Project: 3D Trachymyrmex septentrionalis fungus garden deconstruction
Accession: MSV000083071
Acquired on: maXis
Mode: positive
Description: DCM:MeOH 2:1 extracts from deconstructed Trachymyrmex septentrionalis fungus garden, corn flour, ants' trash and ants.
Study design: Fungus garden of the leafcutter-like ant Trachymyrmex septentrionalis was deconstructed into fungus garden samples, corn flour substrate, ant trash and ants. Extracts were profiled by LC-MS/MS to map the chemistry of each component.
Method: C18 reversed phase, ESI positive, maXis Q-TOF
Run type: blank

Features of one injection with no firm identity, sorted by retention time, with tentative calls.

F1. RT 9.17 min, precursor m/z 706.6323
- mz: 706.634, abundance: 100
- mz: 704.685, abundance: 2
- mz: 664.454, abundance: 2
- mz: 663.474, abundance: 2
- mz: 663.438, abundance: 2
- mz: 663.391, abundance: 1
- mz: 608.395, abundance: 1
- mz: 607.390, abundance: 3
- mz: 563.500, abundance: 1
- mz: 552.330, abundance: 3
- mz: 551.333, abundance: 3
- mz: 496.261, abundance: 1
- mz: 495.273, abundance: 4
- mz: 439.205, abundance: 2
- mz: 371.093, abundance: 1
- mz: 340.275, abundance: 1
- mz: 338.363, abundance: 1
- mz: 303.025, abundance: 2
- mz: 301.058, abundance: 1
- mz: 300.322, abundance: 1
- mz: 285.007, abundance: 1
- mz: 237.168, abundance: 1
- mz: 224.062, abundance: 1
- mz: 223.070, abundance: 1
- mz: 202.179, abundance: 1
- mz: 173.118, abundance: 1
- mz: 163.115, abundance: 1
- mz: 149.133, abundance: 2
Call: Ion formula C42H85NNaO5+; adduct and structure open. This ion alone may not settle the call.

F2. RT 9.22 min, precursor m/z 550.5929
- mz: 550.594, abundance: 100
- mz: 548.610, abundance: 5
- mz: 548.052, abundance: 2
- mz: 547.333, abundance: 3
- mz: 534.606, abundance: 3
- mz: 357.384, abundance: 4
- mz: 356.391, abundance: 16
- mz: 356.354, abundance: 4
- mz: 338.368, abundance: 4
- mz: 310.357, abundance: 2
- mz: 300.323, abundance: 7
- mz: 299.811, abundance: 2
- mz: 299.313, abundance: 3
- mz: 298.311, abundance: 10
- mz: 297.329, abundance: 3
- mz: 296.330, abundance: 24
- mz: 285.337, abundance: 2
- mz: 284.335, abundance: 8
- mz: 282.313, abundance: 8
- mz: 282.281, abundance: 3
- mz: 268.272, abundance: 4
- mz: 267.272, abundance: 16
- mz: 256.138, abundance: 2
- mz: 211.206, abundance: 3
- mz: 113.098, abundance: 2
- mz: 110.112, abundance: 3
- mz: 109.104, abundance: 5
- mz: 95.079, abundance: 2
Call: Tentative composition C37H76NO+. This scan alone may not settle the call.

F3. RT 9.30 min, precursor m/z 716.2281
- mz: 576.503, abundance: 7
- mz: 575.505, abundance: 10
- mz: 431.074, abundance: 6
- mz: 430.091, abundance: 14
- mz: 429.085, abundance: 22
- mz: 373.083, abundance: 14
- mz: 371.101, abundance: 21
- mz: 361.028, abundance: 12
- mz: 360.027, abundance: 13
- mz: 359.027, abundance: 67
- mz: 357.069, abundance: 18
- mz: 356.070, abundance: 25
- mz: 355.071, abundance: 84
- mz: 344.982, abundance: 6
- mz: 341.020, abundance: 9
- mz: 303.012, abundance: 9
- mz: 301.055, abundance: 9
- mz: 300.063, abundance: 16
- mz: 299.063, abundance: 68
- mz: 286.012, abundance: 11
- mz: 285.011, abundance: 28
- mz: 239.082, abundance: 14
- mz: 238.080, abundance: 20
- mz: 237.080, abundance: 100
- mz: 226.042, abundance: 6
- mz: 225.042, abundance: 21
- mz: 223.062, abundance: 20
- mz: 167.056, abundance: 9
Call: Likely siloxane background ion.

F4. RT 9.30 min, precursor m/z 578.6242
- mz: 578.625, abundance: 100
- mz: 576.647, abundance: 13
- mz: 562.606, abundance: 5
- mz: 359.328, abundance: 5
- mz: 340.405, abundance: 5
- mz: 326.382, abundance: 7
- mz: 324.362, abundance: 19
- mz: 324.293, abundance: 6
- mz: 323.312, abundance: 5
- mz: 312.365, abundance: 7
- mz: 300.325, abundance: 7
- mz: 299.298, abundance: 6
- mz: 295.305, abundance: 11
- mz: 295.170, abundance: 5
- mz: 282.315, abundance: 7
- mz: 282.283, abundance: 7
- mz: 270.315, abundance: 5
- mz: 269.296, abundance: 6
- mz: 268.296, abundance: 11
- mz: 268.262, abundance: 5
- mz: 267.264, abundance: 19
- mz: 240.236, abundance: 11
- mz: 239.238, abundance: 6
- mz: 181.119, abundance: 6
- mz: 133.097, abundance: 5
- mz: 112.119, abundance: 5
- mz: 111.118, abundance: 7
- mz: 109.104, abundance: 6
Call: Tentative composition C39H80NO+. This scan alone may not settle the call.

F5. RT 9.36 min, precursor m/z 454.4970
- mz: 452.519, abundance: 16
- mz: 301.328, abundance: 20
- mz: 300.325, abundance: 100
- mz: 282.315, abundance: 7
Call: Tentative composition C30H64NO+.
Fragment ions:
- m/z 300.325 C19H42NO+
- m/z 282.315 C19H40N+

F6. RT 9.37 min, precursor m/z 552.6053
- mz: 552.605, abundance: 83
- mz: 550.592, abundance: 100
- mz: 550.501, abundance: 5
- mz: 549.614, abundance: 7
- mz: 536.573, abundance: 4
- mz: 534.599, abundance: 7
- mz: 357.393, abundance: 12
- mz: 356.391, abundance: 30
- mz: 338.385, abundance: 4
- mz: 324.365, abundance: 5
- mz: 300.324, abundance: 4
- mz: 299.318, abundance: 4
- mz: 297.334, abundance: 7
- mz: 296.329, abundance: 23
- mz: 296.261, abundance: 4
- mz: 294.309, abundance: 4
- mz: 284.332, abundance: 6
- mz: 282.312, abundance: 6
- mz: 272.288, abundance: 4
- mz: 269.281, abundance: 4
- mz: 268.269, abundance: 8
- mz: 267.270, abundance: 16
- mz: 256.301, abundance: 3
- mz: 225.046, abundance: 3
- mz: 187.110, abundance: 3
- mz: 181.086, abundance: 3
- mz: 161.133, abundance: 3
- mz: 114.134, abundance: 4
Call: Ion formula C37H78NO+; adduct and structure open. This scan alone may not settle the call.

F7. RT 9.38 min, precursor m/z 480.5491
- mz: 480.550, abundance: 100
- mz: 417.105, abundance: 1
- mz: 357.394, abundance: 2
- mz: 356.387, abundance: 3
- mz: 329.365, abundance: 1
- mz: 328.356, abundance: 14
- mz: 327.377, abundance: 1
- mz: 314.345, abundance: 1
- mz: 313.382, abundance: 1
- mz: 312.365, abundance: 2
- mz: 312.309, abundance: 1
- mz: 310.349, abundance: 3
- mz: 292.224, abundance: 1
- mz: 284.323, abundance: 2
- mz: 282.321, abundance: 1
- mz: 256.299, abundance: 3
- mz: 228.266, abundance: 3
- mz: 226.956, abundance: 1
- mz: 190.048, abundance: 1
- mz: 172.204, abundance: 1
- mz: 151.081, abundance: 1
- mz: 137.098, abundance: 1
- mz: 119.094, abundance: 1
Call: Tentative composition C33H70N+. This scan alone may not settle the call.

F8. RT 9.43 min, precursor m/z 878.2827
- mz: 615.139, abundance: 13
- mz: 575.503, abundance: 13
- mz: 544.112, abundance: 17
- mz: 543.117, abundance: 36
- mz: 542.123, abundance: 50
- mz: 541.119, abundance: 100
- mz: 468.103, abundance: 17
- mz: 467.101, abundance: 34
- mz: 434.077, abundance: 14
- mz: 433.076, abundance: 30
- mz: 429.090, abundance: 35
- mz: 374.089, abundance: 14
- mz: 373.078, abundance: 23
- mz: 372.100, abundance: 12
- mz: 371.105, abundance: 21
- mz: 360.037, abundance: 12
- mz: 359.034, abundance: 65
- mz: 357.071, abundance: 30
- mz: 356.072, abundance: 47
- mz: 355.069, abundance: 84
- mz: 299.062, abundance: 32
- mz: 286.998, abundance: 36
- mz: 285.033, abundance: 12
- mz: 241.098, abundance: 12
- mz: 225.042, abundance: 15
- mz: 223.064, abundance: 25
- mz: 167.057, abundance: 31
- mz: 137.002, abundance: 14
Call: Likely siloxane background ion.

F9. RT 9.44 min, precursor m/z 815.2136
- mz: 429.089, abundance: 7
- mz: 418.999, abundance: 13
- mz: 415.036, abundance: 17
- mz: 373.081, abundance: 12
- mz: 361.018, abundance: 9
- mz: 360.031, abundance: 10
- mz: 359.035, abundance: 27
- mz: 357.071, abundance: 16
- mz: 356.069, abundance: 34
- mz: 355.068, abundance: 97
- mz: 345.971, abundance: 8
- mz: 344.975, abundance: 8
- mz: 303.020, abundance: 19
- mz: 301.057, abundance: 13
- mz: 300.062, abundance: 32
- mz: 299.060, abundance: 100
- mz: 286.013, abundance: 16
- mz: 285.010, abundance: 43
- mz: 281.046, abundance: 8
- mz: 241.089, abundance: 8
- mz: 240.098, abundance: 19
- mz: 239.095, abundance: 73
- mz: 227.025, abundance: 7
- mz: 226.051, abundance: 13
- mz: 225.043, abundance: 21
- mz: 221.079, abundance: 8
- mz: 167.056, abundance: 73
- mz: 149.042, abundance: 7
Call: Likely siloxane background ion.

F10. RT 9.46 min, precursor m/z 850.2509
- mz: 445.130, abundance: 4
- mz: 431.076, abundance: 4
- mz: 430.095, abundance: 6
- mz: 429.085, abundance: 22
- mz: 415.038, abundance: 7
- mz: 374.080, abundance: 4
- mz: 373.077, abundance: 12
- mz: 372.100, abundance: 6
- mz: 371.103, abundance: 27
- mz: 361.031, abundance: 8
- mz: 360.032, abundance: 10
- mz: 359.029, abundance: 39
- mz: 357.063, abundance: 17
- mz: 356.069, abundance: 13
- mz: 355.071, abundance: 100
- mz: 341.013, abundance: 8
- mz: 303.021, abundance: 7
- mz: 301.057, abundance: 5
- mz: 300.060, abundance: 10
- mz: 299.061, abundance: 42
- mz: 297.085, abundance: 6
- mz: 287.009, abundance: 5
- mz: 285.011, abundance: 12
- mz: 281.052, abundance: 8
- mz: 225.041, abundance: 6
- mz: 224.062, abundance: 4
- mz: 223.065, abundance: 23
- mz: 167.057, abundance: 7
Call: Likely siloxane background ion.

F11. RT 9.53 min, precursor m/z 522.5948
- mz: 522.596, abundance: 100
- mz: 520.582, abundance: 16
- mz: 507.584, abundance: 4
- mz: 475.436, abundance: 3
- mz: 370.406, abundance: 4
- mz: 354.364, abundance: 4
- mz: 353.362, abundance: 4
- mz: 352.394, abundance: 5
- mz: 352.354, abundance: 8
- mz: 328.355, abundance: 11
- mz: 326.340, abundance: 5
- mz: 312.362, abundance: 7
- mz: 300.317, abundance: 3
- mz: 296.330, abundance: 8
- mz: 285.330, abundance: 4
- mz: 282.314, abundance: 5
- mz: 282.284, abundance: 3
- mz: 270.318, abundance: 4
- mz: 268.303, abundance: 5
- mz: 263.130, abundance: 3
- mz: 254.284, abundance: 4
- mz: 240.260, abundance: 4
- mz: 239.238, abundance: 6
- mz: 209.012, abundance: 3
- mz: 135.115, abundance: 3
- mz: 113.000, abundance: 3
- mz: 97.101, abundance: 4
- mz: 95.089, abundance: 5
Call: Tentative composition C36H76N+.

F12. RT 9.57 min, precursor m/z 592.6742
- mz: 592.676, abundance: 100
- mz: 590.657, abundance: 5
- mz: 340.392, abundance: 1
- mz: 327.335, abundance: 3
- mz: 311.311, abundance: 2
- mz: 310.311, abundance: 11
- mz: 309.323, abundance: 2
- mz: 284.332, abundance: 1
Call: Tentative composition C41H86N+.

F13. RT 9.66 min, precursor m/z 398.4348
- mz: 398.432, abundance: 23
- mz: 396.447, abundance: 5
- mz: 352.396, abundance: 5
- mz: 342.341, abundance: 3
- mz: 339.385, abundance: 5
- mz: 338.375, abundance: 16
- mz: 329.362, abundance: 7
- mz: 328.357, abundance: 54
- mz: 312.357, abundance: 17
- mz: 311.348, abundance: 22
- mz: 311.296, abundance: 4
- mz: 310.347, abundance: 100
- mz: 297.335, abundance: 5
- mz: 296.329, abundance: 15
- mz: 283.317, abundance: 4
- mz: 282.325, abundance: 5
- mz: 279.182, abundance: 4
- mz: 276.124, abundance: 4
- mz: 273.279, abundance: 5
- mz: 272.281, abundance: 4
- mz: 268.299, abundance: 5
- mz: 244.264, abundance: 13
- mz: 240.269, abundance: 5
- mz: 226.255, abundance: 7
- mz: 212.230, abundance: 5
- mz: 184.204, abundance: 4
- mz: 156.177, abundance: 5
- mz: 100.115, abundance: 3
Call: Ion formula C26H56NO+; adduct and structure open. This scan alone may not settle the call.
Fragment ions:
- m/z 398.432 precursor
- m/z 352.396 C24H50N+
- m/z 328.357 C21H46NO+
- m/z 310.347 C21H44N+
- m/z 244.264 C15H34NO+
- m/z 240.269 C16H34N+
- m/z 226.255 C15H32N+

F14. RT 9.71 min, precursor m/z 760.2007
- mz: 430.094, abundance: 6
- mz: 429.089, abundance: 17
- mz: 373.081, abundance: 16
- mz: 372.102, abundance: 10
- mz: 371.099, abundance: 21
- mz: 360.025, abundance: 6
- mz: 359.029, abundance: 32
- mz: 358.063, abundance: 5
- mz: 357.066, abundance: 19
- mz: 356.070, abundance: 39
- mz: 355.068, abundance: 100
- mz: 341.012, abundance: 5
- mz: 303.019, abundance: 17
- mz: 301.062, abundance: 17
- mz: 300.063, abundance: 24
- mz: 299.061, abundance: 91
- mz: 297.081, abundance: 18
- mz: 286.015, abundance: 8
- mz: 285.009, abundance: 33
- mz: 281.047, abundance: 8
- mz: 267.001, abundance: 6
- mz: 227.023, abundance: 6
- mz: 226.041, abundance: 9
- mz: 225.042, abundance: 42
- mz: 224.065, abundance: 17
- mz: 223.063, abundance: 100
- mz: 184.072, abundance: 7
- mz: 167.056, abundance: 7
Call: Likely siloxane background ion.

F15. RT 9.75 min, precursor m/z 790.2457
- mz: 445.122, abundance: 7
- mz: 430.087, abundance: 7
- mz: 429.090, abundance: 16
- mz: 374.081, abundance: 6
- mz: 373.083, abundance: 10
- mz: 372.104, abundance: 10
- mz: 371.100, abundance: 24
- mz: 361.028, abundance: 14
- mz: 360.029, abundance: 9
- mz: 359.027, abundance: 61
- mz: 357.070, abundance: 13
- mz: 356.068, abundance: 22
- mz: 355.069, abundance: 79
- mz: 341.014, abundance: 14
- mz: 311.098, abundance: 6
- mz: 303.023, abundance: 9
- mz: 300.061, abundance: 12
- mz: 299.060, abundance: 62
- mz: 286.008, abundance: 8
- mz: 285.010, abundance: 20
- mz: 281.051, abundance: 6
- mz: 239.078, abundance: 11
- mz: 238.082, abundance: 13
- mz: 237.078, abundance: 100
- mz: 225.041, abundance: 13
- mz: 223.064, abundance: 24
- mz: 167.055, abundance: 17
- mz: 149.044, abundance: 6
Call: Likely siloxane background ion.
